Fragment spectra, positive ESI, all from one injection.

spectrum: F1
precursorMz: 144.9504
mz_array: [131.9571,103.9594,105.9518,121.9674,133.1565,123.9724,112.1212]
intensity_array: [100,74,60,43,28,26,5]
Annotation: Reads as inorganic or metal-containing ion. It comes off at 489 s.

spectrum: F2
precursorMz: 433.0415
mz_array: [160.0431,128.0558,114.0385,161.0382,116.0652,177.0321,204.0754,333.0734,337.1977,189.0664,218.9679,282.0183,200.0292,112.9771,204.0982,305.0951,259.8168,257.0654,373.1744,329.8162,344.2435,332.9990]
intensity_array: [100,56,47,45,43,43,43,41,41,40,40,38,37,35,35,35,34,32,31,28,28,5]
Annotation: Tentative composition C17H19Cl2N2O5S+. It comes off at 200 s.
Candidates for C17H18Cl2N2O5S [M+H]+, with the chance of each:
38% Clometocillin, COC(C(=O)NC1C(=O)N2C1SC(C)(C)C2C(=O)O)c1ccc(Cl)c(Cl)c1
62% other
Assigned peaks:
333.0734 C14H19Cl2N2O3+ (C3O2S lost)
305.0951 C15H17N2O3S+ (C2H2Cl2O2 lost)
257.0654 C15H13O2S+ (C2H6Cl2N2O3 lost)
200.0292 C9H11ClNS+
160.0431 C6H10NO2S+
114.0385 C5H8NS+

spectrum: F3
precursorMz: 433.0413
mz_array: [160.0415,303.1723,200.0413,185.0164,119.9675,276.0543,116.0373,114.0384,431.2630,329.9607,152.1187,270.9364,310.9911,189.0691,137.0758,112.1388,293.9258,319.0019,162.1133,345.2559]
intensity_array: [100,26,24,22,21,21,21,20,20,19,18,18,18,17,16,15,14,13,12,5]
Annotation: Likely Clometocillin, COC(C(=O)NC1C(=O)N2C1SC(C)(C)C2C(=O)O)c1ccc(Cl)c(Cl)c1 or a close isomer (C17H18Cl2N2O5S, [M+H]+). It comes off at 200 s.
Candidates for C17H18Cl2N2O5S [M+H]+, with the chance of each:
72% Clometocillin, COC(C(=O)NC1C(=O)N2C1SC(C)(C)C2C(=O)O)c1ccc(Cl)c(Cl)c1
28% other
Assigned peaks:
319.0019 C15H9Cl2N2O2+ (C2H10O3S lost)
276.0543 C12H16Cl2NO2+ (C5H3NO3S lost)
162.1133 C7H16NO3+
160.0415 C6H10NO2S+
137.0758 C4H13N2OS+
119.9675 C3H3ClNS+
114.0384 C5H8NS+

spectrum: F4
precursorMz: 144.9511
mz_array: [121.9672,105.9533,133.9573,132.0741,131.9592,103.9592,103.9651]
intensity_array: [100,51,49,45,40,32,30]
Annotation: Reads as inorganic or metal-containing ion. It comes off at 454 s.

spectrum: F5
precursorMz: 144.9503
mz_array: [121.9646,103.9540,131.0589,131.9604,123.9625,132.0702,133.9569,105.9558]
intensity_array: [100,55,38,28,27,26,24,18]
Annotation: Reads as inorganic or metal-containing ion. It comes off at 490 s.

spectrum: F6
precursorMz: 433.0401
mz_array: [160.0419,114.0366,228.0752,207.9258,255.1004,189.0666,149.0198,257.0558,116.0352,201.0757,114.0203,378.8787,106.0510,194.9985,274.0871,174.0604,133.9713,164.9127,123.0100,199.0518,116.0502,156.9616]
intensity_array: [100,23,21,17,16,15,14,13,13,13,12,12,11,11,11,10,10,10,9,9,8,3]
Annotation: Likely Clometocillin, COC(C(=O)NC1C(=O)N2C1SC(C)(C)C2C(=O)O)c1ccc(Cl)c(Cl)c1 or a close isomer (C17H18Cl2N2O5S, [M+H]+). It comes off at 202 s.
Candidates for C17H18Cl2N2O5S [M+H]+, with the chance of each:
72% Clometocillin, COC(C(=O)NC1C(=O)N2C1SC(C)(C)C2C(=O)O)c1ccc(Cl)c(Cl)c1
28% other
Assigned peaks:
201.0757 C9H13O5+
160.0419 C6H10NO2S+
123.0100 C3H7O3S+
116.0502 C8H6N+
116.0352 C4H6NO3+
114.0366 C5H8NS+
106.0510 C3H8NO3+

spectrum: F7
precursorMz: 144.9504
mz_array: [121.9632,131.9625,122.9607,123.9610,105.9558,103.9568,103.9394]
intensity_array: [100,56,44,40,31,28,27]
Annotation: Reads as inorganic or metal-containing ion. It comes off at 474 s.

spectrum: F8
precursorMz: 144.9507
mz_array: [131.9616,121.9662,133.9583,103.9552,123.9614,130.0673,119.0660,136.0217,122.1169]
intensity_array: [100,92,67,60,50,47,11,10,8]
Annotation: Reads as inorganic or metal-containing ion. It comes off at 472 s.

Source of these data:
Acquired on: maXis
Extract: methanol
Method: Bruker maXis qTOF, C18, positive ESI, data-dependent MS/MS
Material: 5-(3-Furan-2-yl-acryloyl)-2,2-dimethyl-4,6-dioxo-cyclohexanecarboxylic acid methyl ester
Run type: standard
Dataset: Pretwick Phytochemical Library (NIH)
Accession: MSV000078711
